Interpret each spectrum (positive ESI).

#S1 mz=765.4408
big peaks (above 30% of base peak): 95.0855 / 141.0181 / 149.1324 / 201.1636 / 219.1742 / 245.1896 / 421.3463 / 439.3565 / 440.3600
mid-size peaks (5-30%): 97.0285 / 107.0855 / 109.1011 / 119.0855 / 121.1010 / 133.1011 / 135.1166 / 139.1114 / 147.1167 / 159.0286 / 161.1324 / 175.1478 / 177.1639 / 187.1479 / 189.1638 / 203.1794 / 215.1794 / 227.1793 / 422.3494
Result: Tentatively CC1(C)CC(=O)C2(C)CCC3(C)C(=CCC4C5(C)CCC(OC6OC(C(=O)O)C(O)C(O)C6OC6OCC(O)C(O)C6O)C(C)(CO)C5CCC43C)C2C1 or a related isomer (C41H64O13, [M+H]+). Confidence 0.51. tR 282 s.
Peak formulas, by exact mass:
  439.3565 C30H47O2+
  421.3463 C30H45O+
  245.1896 C17H25O+
  227.1793 C17H23+
  219.1742 C15H23O+
  215.1794 C16H23+
  203.1794 C15H23+
  201.1636 C15H21+
  189.1638 C14H21+
  187.1479 C14H19+
  177.1639 C13H21+
  175.1478 C13H19+
  161.1324 C12H17+
  159.0286 C6H7O5+
  149.1324 C11H17+
  147.1167 C11H15+
  141.0181 C6H5O4+
  139.1114 C9H15O+
  135.1166 C10H15+
  133.1011 C10H13+
  119.0855 C9H11+
  109.1011 C8H13+
  107.0855 C8H11+
  97.0285 C5H5O2+
  95.0855 C7H11+

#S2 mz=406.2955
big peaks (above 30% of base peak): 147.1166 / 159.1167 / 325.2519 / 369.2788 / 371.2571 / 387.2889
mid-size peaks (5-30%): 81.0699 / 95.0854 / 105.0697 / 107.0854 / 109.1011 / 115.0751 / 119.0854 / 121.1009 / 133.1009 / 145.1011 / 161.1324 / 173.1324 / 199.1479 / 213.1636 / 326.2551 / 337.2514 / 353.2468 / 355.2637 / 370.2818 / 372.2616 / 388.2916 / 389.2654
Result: Tentative composition C24H40NO4+. Confidence 0.53. tR 288 s.
Peak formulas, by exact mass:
  371.2571 C24H35O3+ (loss of H2O + NH3)
  353.2468 C24H33O2+ (loss of 2 H2O + NH3)
  325.2519 C23H33O+ (loss of CH7NO3)
  213.1636 C16H21+
  199.1479 C15H19+
  173.1324 C13H17+
  161.1324 C12H17+
  159.1167 C12H15+
  147.1166 C11H15+
  145.1011 C11H13+
  133.1009 C10H13+
  119.0854 C9H11+
  115.0751 C6H11O2+
  109.1011 C8H13+
  107.0854 C8H11+
  105.0697 C8H9+
  95.0854 C7H11+
  81.0699 C6H9+

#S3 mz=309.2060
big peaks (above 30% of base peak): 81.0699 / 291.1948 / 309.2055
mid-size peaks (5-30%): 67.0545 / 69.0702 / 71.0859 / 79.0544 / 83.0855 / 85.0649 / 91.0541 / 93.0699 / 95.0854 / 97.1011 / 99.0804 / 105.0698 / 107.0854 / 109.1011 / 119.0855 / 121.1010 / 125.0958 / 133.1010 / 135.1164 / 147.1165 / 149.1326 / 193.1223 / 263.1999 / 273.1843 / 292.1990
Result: A weak lead: FA 18:4;O2, C18H28O4, [M+H]+. Confidence 0.57. tR 289 s.
Peak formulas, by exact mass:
  309.2055 C18H29O4+ precursor
  291.1948 C18H27O3+ (loss of H2O)
  273.1843 C18H25O2+ (loss of 2 H2O)
  263.1999 C17H27O2+ (loss of CH2O2)
  193.1223 C12H17O2+
  149.1326 C11H17+
  147.1165 C11H15+
  135.1164 C10H15+
  133.1010 C10H13+
  125.0958 C8H13O+
  119.0855 C9H11+
  109.1011 C8H13+
  107.0854 C8H11+
  105.0698 C8H9+
  99.0804 C6H11O+
  97.1011 C7H13+
  95.0854 C7H11+
  93.0699 C7H9+
  91.0541 C7H7+
  85.0649 C5H9O+
  83.0855 C6H11+
  81.0699 C6H9+
  79.0544 C6H7+
  71.0859 C5H11+
  69.0702 C5H9+
  67.0545 C5H7+

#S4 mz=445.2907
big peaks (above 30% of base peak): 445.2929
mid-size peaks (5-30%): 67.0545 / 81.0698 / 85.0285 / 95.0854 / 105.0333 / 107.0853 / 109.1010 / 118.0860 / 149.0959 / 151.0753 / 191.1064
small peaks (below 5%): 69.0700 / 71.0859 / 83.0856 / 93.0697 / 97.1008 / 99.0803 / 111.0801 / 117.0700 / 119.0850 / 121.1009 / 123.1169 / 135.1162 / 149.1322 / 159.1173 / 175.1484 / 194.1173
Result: Low-mass fragments fit 159.1173 C12H15+, 149.1322 C11H17+, 135.1162 C10H15+, 123.1169 C9H15+, 119.0850 C9H11+, 118.0860 C5H12NO2+, 117.0700 C9H9+, 109.1010 C8H13+, 107.0853 C8H11+, 97.1008 C7H13+, 95.0854 C7H11+, 93.0697 C7H9+, 85.0285 C4H5O2+, 83.0856 C6H11+, 81.0698 C6H9+, 71.0859 C5H11+, 69.0700 C5H9+, 67.0545 C5H7+. Candidate ion formulas, none certain: C22H41N2O7+ (score 0.21, explains 100%). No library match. tR 290 s.

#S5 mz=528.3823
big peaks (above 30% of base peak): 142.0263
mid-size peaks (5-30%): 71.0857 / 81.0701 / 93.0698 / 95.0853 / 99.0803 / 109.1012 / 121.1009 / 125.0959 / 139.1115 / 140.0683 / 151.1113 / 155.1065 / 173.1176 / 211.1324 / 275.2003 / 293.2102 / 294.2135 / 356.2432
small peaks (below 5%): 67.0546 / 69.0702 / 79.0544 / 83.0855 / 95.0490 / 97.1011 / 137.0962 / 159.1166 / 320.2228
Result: Low-mass fragments fit 173.1176 C9H17O3+, 109.1012 C8H13+, 95.0853 C7H11+, 93.0698 C7H9+, 81.0701 C6H9+, 71.0857 C5H11+. No confident formula. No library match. tR 290 s.

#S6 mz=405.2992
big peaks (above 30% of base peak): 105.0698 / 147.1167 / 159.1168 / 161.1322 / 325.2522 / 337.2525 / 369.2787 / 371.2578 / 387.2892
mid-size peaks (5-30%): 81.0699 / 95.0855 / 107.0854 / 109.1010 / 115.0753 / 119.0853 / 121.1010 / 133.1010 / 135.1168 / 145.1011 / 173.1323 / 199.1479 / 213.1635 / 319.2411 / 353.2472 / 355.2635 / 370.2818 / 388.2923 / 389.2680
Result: C25H41O4+; most likely C25H40O4 as [M+H]+. No structure assigned. Class: Steroids and steroid derivatives. Confidence 0.77. tR 290 s.
Peak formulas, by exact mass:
  389.2680 C24H37O4+ (loss of CH4)
  387.2892 C25H39O3+ (loss of H2O)
  371.2578 C24H35O3+ (loss of CH6O)
  369.2787 C25H37O2+ (loss of 2 H2O)
  355.2635 C24H35O2+ (loss of CH6O2)
  353.2472 C24H33O2+ (loss of CH8O2)
  337.2525 C24H33O+ (loss of CH8O3)
  325.2522 C23H33O+ (loss of C2H8O3)
  319.2411 C24H31+ (loss of CH10O4)
  213.1635 C16H21+
  199.1479 C15H19+
  173.1323 C13H17+
  161.1322 C12H17+
  159.1168 C12H15+
  147.1167 C11H15+
  145.1011 C11H13+
  135.1168 C10H15+
  133.1010 C10H13+
  119.0853 C9H11+
  115.0753 C6H11O2+
  109.1010 C8H13+
  107.0854 C8H11+
  105.0698 C8H9+
  95.0855 C7H11+
  81.0699 C6H9+
Candidates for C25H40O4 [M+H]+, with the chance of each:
  COC(=O)CCC(C)C1CCC2C3C(O)CC4=CC(O)CCC4(C)C3CCC12C 0.07
  COC(=O)CCC(C)C1CCC2C3CCC4CC(O)CCC4(C)C34OC4CC12C 0.05
  other 0.88

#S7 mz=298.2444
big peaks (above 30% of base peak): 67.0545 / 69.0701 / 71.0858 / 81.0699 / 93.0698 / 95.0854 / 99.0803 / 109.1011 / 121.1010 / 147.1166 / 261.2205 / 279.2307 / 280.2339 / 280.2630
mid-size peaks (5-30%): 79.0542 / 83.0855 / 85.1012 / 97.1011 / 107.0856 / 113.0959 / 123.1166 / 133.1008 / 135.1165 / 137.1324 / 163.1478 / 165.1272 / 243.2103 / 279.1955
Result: Tentative composition C18H33O3+. The selected precursor is its M+1 isotope peak. Confidence 0.71. tR 292 s.

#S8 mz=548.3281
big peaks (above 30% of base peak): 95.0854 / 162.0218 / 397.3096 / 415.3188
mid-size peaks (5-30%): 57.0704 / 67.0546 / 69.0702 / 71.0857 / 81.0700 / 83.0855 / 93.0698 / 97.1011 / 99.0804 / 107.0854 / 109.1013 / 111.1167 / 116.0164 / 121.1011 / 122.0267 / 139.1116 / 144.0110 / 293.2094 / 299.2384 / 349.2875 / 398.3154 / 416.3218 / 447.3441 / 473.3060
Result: Tentative composition C27H50NO8S+. This scan alone may not settle the call. Confidence 0.53. tR 292 s.
Peak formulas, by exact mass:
  349.2875 C26H37+
  293.2094 C18H29O3+
  162.0218 C5H8NO3S+
  139.1116 C9H15O+
  111.1167 C8H15+
  109.1013 C8H13+
  107.0854 C8H11+
  99.0804 C6H11O+
  97.1011 C7H13+
  95.0854 C7H11+
  93.0698 C7H9+
  83.0855 C6H11+
  81.0700 C6H9+
  71.0857 C5H11+
  69.0702 C5H9+
  67.0546 C5H7+
  57.0704 C4H9+

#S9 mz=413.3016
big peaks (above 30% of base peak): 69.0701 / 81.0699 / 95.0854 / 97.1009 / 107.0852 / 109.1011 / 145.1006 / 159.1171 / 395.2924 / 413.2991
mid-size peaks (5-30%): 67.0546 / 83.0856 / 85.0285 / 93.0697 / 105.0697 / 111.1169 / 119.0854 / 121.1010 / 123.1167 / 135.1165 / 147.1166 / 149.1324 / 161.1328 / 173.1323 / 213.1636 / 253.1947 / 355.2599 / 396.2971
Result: Losses from the precursor: H2O to 395.2924. Low-mass fragments fit 173.1323 C13H17+, 161.1328 C12H17+, 159.1171 C12H15+, 149.1324 C11H17+, 147.1166 C11H15+, 145.1006 C11H13+, 135.1165 C10H15+, 123.1167 C9H15+, 119.0854 C9H11+, 111.1169 C8H15+, 109.1011 C8H13+, 107.0852 C8H11+, 105.0697 C8H9+, 97.1009 C7H13+, 95.0854 C7H11+, 93.0697 C7H9+, 85.0285 C4H5O2+, 83.0856 C6H11+, 81.0699 C6H9+, 69.0701 C5H9+, 67.0546 C5H7+. Candidate ion formulas, none certain: C22H41N2O5+ (score 0.45, explains 100%); C27H41O3+ (score 0.34, explains 96%); C25H42NaO3+ (score 0.17, explains 100%). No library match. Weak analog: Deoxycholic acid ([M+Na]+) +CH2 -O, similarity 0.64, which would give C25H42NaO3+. tR 294 s.

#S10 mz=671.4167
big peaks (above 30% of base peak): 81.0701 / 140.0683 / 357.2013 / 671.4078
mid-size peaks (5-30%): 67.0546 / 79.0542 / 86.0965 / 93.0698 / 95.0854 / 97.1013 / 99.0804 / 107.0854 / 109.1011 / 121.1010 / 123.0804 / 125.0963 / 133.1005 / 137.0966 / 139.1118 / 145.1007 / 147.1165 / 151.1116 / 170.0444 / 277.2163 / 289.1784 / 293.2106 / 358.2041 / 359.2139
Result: Low-mass fragments fit 147.1165 C11H15+, 145.1007 C11H13+, 137.0966 C9H13O+, 133.1005 C10H13+, 109.1011 C8H13+, 107.0854 C8H11+, 97.1013 C7H13+, 95.0854 C7H11+, 93.0698 C7H9+, 86.0965 C5H12N+, 81.0701 C6H9+, 79.0542 C6H7+, 67.0546 C5H7+. Possible markers: 86.0965 (leucine or isoleucine immonium). No confident formula. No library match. tR 294 s.

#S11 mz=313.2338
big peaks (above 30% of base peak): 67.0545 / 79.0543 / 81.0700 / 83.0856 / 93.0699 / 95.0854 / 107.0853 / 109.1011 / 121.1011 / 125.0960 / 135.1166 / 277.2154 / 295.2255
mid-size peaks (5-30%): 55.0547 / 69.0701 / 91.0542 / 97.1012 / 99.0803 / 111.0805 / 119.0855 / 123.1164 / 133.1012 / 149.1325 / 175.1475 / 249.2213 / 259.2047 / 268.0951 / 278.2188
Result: Low-mass fragments fit 109.1011 C8H13+, 107.0853 C8H11+, 97.1012 C7H13+, 95.0854 C7H11+, 93.0699 C7H9+, 91.0542 C7H7+, 83.0856 C6H11+, 81.0700 C6H9+, 79.0543 C6H7+, 69.0701 C5H9+, 67.0545 C5H7+, 55.0547 C4H7+. Possible markers: 91.0542 (benzyl or tropylium). No confident formula. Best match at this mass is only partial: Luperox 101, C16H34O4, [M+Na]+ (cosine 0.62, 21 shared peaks). tR 295 s.

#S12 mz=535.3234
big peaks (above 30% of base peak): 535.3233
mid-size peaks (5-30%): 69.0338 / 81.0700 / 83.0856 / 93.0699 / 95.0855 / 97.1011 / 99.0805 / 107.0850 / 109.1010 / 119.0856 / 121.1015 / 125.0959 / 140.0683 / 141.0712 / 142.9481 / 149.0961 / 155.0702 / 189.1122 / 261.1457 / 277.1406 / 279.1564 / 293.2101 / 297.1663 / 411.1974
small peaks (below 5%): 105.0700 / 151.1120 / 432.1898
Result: Low-mass fragments fit 151.1120 C10H15O+, 119.0856 C9H11+, 109.1010 C8H13+, 107.0850 C8H11+, 105.0700 C8H9+, 97.1011 C7H13+, 95.0855 C7H11+, 93.0699 C7H9+, 83.0856 C6H11+, 81.0700 C6H9+, 69.0338 C4H5O+. No confident formula. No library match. tR 296 s.

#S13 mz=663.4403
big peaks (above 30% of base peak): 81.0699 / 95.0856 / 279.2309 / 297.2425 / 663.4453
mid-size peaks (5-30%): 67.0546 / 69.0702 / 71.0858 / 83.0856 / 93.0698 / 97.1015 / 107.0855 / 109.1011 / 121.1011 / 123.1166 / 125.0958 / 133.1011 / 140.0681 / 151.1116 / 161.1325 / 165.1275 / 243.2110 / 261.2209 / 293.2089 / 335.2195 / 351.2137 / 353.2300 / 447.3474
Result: Low-mass fragments fit 161.1325 C12H17+, 133.1011 C10H13+, 123.1166 C9H15+, 109.1011 C8H13+, 107.0855 C8H11+, 97.1015 C7H13+, 95.0856 C7H11+, 93.0698 C7H9+, 83.0856 C6H11+, 81.0699 C6H9+, 71.0858 C5H11+, 69.0702 C5H9+, 67.0546 C5H7+. No confident formula. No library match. tR 296 s.

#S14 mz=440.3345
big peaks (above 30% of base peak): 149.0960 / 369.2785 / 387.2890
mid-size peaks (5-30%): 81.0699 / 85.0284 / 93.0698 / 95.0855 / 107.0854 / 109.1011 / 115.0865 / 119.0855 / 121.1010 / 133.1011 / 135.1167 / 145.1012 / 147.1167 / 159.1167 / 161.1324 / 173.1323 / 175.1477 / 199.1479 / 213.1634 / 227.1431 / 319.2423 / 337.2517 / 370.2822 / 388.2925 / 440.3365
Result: C25H46NO5+; most likely C25H42O5 as [M+NH4]+. No structure assigned. Confidence 0.95. tR 296 s.
Peak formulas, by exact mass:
  440.3365 C25H46NO5+ precursor
  387.2890 C25H39O3+ (loss of 2 H2O + NH3)
  369.2785 C25H37O2+ (loss of H9NO3)
  337.2517 C24H33O+
  227.1431 C16H19O+
  213.1634 C16H21+
  199.1479 C15H19+
  175.1477 C13H19+
  173.1323 C13H17+
  161.1324 C12H17+
  159.1167 C12H15+
  149.0960 C10H13O+
  147.1167 C11H15+
  145.1012 C11H13+
  135.1167 C10H15+
  133.1011 C10H13+
  119.0855 C9H11+
  109.1011 C8H13+
  107.0854 C8H11+
  95.0855 C7H11+
  93.0698 C7H9+
  85.0284 C4H5O2+
  81.0699 C6H9+
Candidates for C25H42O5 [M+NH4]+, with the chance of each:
  CC(CC(C)C1CCC2C3C(O)CC4CC(O)CCC4(C)C3CC(O)C12C)C(=O)O 0.06
  CCC1C(O)C2C3CCC(C(C)CC(=O)O)C3(C)CC(O)C2C2(C)CCC(O)CC12 0.04
  7-Methyl-cholic acid, CC(CCC(=O)O)C1CCC2C3C(CC(O)C12C)C1(C)CCC(O)CC1CC3(C)O 0.03
  other 0.87

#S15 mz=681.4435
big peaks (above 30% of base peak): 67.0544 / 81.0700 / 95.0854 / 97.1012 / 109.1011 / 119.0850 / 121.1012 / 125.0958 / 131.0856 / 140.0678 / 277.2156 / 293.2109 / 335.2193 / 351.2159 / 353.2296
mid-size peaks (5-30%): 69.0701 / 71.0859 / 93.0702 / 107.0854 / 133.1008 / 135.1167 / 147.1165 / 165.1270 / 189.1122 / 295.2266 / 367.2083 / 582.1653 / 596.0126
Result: Low-mass fragments fit 147.1165 C11H15+, 135.1167 C10H15+, 133.1008 C10H13+, 131.0856 C10H11+, 119.0850 C9H11+, 109.1011 C8H13+, 107.0854 C8H11+, 97.1012 C7H13+, 95.0854 C7H11+, 93.0702 C7H9+, 81.0700 C6H9+, 71.0859 C5H11+, 69.0701 C5H9+, 67.0544 C5H7+. No confident formula. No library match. tR 299 s.

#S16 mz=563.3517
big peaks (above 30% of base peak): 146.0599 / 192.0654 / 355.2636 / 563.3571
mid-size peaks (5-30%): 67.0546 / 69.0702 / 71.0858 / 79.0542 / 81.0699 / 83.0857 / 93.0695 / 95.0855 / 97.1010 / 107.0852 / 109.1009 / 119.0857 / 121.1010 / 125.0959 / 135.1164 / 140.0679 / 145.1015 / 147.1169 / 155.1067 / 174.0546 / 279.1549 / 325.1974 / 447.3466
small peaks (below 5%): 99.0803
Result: Low-mass fragments fit 147.1169 C11H15+, 145.1015 C11H13+, 135.1164 C10H15+, 119.0857 C9H11+, 109.1009 C8H13+, 107.0852 C8H11+, 97.1010 C7H13+, 95.0855 C7H11+, 93.0695 C7H9+, 83.0857 C6H11+, 81.0699 C6H9+, 79.0542 C6H7+, 71.0858 C5H11+, 69.0702 C5H9+, 67.0546 C5H7+. Candidate ion formulas, none certain: C31H51N2O5S+ (score 0.09, explains 94%). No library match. tR 300 s.

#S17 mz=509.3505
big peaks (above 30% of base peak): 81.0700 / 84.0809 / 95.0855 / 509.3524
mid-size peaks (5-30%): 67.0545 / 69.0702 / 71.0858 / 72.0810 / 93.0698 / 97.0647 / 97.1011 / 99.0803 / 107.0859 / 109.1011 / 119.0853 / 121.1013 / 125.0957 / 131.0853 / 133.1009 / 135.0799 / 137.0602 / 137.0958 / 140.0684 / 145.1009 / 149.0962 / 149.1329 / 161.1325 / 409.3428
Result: Low-mass fragments fit 161.1325 C12H17+, 149.1329 C11H17+, 145.1009 C11H13+, 133.1009 C10H13+, 131.0853 C10H11+, 119.0853 C9H11+, 109.1011 C8H13+, 107.0859 C8H11+, 97.1011 C7H13+, 95.0855 C7H11+, 93.0698 C7H9+, 84.0809 C5H10N+, 81.0700 C6H9+, 72.0810 C4H10N+, 71.0858 C5H11+, 69.0702 C5H9+, 67.0545 C5H7+. Possible markers: 84.0809 (lysine or pipecolate immonium). No confident formula. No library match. tR 301 s.

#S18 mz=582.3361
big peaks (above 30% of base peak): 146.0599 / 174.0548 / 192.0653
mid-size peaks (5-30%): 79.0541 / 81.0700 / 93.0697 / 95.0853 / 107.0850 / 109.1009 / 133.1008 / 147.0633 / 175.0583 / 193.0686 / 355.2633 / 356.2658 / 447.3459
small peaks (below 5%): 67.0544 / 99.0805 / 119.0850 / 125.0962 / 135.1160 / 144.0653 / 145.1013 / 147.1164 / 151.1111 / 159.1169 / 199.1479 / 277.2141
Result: Low-mass fragments fit 133.1008 C10H13+, 109.1009 C8H13+, 107.0850 C8H11+, 95.0853 C7H11+, 93.0697 C7H9+, 81.0700 C6H9+, 79.0541 C6H7+. No confident formula. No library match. tR 302 s.

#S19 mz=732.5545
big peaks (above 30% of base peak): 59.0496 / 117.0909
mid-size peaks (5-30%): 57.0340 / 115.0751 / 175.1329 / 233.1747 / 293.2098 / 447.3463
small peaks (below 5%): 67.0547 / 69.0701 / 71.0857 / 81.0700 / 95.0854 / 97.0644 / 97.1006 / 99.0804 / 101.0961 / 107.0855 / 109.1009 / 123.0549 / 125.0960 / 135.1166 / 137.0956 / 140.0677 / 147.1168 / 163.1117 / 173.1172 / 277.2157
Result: Low-mass fragments fit 59.0496 C3H7O+, 57.0340 C3H5O+. Candidate ion formulas, none certain: C47H74NO5+ (score 0.16, explains 93%). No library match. tR 303 s.

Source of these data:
Sample origin: Mus musculus
Instrument: Q Exactive
Run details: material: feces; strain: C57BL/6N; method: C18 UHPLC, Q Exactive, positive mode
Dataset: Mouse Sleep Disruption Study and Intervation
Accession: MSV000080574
